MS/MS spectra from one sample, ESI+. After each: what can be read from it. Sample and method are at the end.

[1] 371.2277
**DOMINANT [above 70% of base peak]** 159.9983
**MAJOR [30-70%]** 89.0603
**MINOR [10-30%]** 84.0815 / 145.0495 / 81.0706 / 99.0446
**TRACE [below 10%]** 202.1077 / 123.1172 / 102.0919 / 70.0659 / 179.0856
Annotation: Small ions: 123.1172 C9H15+, 102.0919 C5H12NO+, 99.0446 C5H7O2+, 89.0603 C4H9O2+, 84.0815 C5H10N+, 81.0706 C6H9+. The spectrum may be mixed. It comes off at 67 s. Collision energy 55.

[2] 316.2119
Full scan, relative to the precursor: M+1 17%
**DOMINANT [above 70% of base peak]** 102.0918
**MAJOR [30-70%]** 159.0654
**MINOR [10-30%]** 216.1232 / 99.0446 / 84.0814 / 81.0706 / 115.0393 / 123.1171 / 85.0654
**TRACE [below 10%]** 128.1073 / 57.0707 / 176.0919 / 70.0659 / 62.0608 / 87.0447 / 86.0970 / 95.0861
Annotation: [M+H]+ of C16H29NO5; best candidate, uncertain: COC(=O)CCC(=O)OCCN1C(C)(C)CC(O)CC1(C)C. It comes off at 66 s. Collision energy 55.
Assigned peaks: 216.1232: C10H18NO4+; 176.0919: C7H14NO4+; 159.0654: C7H11O4+; 128.1073: C7H14NO+; 123.1171: C9H15+; 115.0393: C5H7O3+; 102.0918: C5H12NO+; 99.0446: C5H7O2+; 95.0861: C7H11+; 87.0447: C4H7O2+; 86.0970: C5H12N+; 85.0654: C5H9O+; 84.0814: C5H10N+; 81.0706: C6H9+; 70.0659: C4H8N+; 62.0608: C2H8NO+; 57.0707: C4H9+
Possible structures for C16H29NO5 [M+H]+ (probability): COC(=O)CCC(=O)OCCN1C(C)(C)CC(O)CC1(C)C, p=0.54; CC1(C)CC(O)CC(C)(C)N1CCOC(=O)CCCC(=O)O (in silico), p=0.04; none of these, p=0.42

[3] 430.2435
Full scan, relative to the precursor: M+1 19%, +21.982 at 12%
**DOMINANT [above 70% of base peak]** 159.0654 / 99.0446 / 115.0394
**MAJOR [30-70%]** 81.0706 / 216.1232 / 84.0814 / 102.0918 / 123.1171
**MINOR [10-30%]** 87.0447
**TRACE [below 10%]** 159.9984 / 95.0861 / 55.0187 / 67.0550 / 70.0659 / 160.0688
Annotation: [M+H]+ of C21H35NO8; a weak lead is COC(=O)CCC(=O)OCCN1C(C)(C)CC(OC(=O)CCC(=O)OC)CC1(C)C or something close to it. It comes off at 63 s. Collision energy 55.
Assigned peaks: 216.1232: C10H18NO4+; 159.0654: C7H11O4+; 123.1171: C9H15+; 115.0394: C5H7O3+; 102.0918: C5H12NO+; 99.0446: C5H7O2+; 95.0861: C7H11+; 87.0447: C4H7O2+; 84.0814: C5H10N+; 81.0706: C6H9+; 70.0659: C4H8N+; 67.0550: C5H7+; 55.0187: C3H3O+
Possible structures for C21H35NO8 [M+H]+ (probability): COC(=O)CCC(=O)OCCN1C(C)(C)CC(OC(=O)CCC(=O)OC)CC1(C)C, p=0.44; none of these, p=0.56

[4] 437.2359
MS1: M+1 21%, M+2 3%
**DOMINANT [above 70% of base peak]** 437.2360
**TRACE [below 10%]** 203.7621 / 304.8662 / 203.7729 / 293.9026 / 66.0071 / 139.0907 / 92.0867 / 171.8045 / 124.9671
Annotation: Ion formula probably C18H38NaO10+. Another ion of the same compound would help confirm this. It comes off at 67 s. Collision energy 55.

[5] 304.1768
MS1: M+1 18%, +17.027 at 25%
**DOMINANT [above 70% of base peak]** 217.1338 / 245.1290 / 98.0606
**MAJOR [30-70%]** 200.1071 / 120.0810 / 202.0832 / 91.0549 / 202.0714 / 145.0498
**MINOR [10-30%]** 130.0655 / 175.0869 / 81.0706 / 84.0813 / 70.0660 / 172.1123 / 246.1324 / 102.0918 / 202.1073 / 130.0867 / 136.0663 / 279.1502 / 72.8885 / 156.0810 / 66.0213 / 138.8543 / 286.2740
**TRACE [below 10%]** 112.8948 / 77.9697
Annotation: [M+H]+ of C15H21N5O2; a weak lead is N=C(N)NCCCC1NC(=O)C(Cc2ccccc2)NC1=O or something close to it. It comes off at 66 s. Collision energy 55.
Assigned peaks: 245.1290: C14H17N2O2+ (CH5N3 lost); 217.1338: C13H17N2O+ (C2H5N3O lost); 200.1071: C13H14NO+; 175.0869: C10H11N2O+; 172.1123: C12H14N+; 156.0810: C11H10N+; 130.0867: C6H12NO2+; 130.0655: C9H8N+; 120.0810: C8H10N+; 102.0918: C5H12NO+; 98.0606: C5H8NO+; 91.0549: C7H7+; 84.0813: C5H10N+; 81.0706: C6H9+; 70.0660: C4H8N+; 66.0213: C3H2N2+•
Possible structures for C15H21N5O2 [M+H]+ (probability): N=C(N)NCCCC1NC(=O)C(Cc2ccccc2)NC1=O, p=0.56; none of these, p=0.44

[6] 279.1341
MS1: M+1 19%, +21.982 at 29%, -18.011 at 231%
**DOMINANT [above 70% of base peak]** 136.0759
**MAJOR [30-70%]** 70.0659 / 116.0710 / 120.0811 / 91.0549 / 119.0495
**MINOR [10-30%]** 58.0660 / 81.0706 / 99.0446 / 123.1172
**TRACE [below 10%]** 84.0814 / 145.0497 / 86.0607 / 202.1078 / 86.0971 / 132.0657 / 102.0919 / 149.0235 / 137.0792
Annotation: [M+H]+ of C14H18N2O4; a weak lead is tyrosyl-proline, NC(Cc1ccc(O)cc1)C(=O)N1CCCC1C(=O)O or something close to it. Class: Carboxylic acids and derivatives. It comes off at 67 s. Collision energy 55.
Assigned peaks: 202.1078: C9H16NO4+ (C5H3N lost); 149.0235: C8H5O3+; 145.0497: C6H9O4+; 136.0759: C8H10NO+; 132.0657: C5H10NO3+; 123.1172: C9H15+; 120.0811: C8H10N+; 119.0495: C8H7O+; 116.0710: C5H10NO2+; 102.0919: C5H12NO+; 99.0446: C5H7O2+; 91.0549: C7H7+; 86.0971: C5H12N+; 86.0607: C4H8NO+; 84.0814: C5H10N+; 81.0706: C6H9+; 70.0659: C4H8N+; 58.0660: C3H8N+
Possible structures for C14H18N2O4 [M+H]+ (probability): tyrosyl-proline, NC(Cc1ccc(O)cc1)C(=O)N1CCCC1C(=O)O, p=0.31; NC(Cc1ccccc1)C(=O)N1CC(O)CC1C(=O)O, p=0.12; none of these, p=0.57

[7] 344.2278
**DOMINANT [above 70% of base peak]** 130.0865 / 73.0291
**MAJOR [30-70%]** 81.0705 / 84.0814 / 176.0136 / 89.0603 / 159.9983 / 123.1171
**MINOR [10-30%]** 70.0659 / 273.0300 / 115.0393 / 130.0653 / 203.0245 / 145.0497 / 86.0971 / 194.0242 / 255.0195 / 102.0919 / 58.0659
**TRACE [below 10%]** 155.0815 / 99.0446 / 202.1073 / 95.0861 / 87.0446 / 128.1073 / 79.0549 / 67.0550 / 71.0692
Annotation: Ion formula probably C14H34NO8+. The call may need more than this one scan. The spectrum may be mixed. It comes off at 68 s. Collision energy 55.
Assigned peaks: 145.0497: C6H9O4+; 123.1171: C9H15+; 115.0393: C5H7O3+; 99.0446: C5H7O2+; 95.0861: C7H11+; 89.0603: C4H9O2+; 87.0446: C4H7O2+; 81.0705: C6H9+; 79.0549: C6H7+; 73.0291: C3H5O2+; 67.0550: C5H7+

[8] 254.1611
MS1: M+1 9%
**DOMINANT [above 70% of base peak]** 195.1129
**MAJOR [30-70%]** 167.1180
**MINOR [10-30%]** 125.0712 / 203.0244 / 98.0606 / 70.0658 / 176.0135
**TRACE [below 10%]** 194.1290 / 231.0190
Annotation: [M+H]+ of C11H19N5O2; a weak lead is Verpacamide A, NC(N)=NCCCC1NC(=O)C2CCCN2C1=O or something close to it. Class: Carboxylic acids and derivatives. It comes off at 66 s. Collision energy 55.
Assigned peaks: 195.1129: C10H15N2O2+ (CH5N3 lost); 194.1290: C10H16N3O+ (CH4N2O lost); 167.1180: C9H15N2O+ (C2H5N3O lost); 125.0712: C6H9N2O+; 98.0606: C5H8NO+; 70.0658: C4H8N+
Possible structures for C11H19N5O2 [M+H]+ (probability): Verpacamide A, NC(N)=NCCCC1NC(=O)C2CCCN2C1=O, p=0.66; none of these, p=0.34

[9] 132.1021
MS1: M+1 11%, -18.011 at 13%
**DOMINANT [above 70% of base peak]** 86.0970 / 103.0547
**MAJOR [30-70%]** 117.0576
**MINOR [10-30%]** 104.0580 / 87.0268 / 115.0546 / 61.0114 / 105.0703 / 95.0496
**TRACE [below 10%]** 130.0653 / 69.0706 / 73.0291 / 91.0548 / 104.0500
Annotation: Likely formula C6H13NO2 ([M+H]+, ion C6H14NO2+). Some main peaks are unassigned, so the spectrum may be mixed. It comes off at 64 s. Collision energy 55.

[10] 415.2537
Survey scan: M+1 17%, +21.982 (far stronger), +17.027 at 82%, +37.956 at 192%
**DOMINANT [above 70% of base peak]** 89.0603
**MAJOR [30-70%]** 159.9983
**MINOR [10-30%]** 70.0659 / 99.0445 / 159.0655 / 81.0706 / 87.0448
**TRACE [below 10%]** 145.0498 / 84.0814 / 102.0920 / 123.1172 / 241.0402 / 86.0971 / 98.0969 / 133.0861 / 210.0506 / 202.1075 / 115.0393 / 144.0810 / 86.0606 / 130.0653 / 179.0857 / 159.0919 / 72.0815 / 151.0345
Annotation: Small ions: 159.0655 C7H11O4+, 144.0810 C10H10N+, 133.0861 C6H13O3+, 123.1172 C9H15+, 115.0393 C5H7O3+, 102.0920 C5H12NO+, 99.0445 C5H7O2+, 98.0969 C6H12N+, 89.0603 C4H9O2+, 87.0448 C4H7O2+, 86.0971 C5H12N+, 84.0814 C5H10N+, 81.0706 C6H9+. It comes off at 66 s. Collision energy 55.

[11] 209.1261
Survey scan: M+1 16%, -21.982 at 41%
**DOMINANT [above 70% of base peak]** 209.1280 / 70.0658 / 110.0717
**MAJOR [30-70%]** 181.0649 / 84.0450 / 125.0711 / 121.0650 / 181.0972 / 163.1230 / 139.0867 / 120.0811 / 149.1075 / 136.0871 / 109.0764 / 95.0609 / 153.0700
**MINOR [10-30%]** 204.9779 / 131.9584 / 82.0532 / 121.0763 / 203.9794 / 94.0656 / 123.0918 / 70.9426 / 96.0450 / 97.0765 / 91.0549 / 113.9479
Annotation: Small ions: 139.0867 C7H11N2O+, 136.0871 C7H10N3+, 97.0765 C5H9N2+, 84.0450 C4H6NO+, 70.0658 C4H8N+. It comes off at 65 s. Collision energy 55.

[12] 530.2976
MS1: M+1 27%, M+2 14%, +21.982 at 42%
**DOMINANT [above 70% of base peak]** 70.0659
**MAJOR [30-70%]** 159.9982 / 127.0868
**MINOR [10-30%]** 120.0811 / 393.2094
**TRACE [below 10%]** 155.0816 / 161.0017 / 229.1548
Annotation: [M+H]+ of C27H39N5O6; a weak lead is CCC(C)C(NC(=O)C1CCCN1C(=O)C(Cc1ccccc1)NC(=O)C1CCCN1C(=O)CN)C(=O)O or something close to it. Class: Polypeptides. This scan alone may not settle the call. It comes off at 65 s. Collision energy 55.
Assigned peaks: 229.1548: C11H21N2O3+; 155.0816: C7H11N2O2+; 127.0868: C6H11N2O+; 120.0811: C8H10N+; 70.0659: C4H8N+
Possible structures for C27H39N5O6 [M+H]+ (probability): CC(C)CC(NC(=O)C1CCCN1C(=O)C(Cc1ccccc1)NC(=O)C1CCCN1C(=O)CN)C(=O)O, p=0.23; CCC(C)C(NC(=O)C1CCCN1C(=O)C(Cc1ccccc1)NC(=O)C1CCCN1C(=O)CN)C(=O)O, p=0.19; none of these, p=0.58

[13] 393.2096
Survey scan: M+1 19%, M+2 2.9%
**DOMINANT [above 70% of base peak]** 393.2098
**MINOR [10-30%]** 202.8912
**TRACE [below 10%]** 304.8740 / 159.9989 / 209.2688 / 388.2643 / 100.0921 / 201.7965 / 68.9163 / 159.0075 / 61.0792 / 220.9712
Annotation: Ion formula probably C16H34NaO9+. Another ion of the same compound would help confirm this. It comes off at 67 s. Collision energy 55.

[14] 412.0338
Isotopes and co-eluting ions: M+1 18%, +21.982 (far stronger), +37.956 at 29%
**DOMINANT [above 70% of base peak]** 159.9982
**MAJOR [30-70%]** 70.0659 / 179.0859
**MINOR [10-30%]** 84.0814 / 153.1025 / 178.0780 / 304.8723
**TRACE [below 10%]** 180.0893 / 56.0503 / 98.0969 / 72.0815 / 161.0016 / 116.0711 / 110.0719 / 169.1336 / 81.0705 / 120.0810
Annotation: Small ions: 153.1025 C8H13N2O+, 116.0711 C5H10NO2+, 98.0969 C6H12N+, 84.0814 C5H10N+, 72.0815 C4H10N+, 70.0659 C4H8N+. It comes off at 64 s. Collision energy 55.

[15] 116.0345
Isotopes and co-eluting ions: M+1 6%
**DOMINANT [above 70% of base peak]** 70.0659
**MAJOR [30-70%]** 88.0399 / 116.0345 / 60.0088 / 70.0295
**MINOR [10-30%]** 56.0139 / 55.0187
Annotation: Likely formula C4H5NO3 ([M+H]+, ion C4H6NO3+). It comes off at 66 s. Collision energy 55.
Assigned peaks: 116.0345: C4H6NO3+ (precursor); 88.0399: C3H6NO2+ (CO lost); 70.0295: C3H4NO+ (CH2O2 lost); 60.0088: CH2NO2+ (C3H4O lost); 56.0139: C2H2NO+ (C2H4O2 lost); 55.0187: C3H3O+ (CH3NO2 lost)
Possible structures for C4H5NO3 [M+H]+ (probability): N-Hydroxysuccinimide, O=C1CCC(=O)N1O, p=0.26; none of these, p=0.74

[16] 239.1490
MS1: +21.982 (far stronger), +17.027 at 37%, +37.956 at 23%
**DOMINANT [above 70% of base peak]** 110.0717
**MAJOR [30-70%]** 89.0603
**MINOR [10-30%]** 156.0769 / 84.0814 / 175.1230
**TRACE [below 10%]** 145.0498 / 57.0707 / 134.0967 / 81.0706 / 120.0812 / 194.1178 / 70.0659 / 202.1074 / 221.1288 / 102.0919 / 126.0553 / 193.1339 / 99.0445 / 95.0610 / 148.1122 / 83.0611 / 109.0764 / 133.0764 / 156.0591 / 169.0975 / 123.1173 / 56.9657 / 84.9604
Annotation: Small ions: 156.0769 C6H10N3O2+, 134.0967 C9H12N+, 126.0553 C6H8NO2+, 120.0812 C8H10N+, 110.0717 C5H8N3+, 102.0919 C5H12NO+, 89.0603 C4H9O2+, 84.0814 C5H10N+, 81.0706 C6H9+, 70.0659 C4H8N+. It comes off at 69 s. Collision energy 55.

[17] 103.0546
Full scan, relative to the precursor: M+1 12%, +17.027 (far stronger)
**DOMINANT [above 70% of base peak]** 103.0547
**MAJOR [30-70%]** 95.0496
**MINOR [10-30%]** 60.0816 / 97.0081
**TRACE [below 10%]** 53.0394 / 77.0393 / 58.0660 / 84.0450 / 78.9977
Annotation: Ion formula probably C8H7+. Another ion of the same compound would help confirm this. It comes off at 64 s. Collision energy 55.

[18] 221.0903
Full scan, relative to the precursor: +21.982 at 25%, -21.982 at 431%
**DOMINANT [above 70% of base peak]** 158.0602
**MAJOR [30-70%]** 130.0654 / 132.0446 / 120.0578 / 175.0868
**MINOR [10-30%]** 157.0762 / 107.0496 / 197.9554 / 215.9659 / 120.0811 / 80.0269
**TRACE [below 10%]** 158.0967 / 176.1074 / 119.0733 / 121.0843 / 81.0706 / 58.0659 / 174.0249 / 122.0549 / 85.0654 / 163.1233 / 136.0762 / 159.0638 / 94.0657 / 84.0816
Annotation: Small ions: 158.0602 C10H8NO+, 157.0762 C10H9N2+, 132.0446 C8H6NO+, 120.0811 C8H10N+, 107.0496 C7H7O+, 85.0654 C5H9O+, 81.0706 C6H9+. It comes off at 67 s. Collision energy 55.

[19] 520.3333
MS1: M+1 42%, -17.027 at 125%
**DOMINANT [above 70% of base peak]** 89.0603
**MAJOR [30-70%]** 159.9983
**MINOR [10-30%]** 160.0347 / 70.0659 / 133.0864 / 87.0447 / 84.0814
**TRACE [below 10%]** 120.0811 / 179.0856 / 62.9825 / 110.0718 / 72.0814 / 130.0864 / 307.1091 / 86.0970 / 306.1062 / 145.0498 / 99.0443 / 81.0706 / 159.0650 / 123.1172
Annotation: Ion formula probably C22H50NO12+. It comes off at 68 s. Collision energy 55.
Assigned peaks: 179.0856: C14H11+; 159.0650: C7H11O4+; 145.0498: C6H9O4+; 133.0864: C6H13O3+; 123.1172: C9H15+; 99.0443: C5H7O2+; 89.0603: C4H9O2+; 87.0447: C4H7O2+; 81.0706: C6H9+

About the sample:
Species: Bacteroides thetaiotaomicron
Instrument: Thermo Q-Exactive HF
Material: microbial cells
Strain: ATCC 29148
Method: Fmoc-derivatization-LC-HRMS
Treatment: 13C-labelled inulin tracer
Time: 24 h
Data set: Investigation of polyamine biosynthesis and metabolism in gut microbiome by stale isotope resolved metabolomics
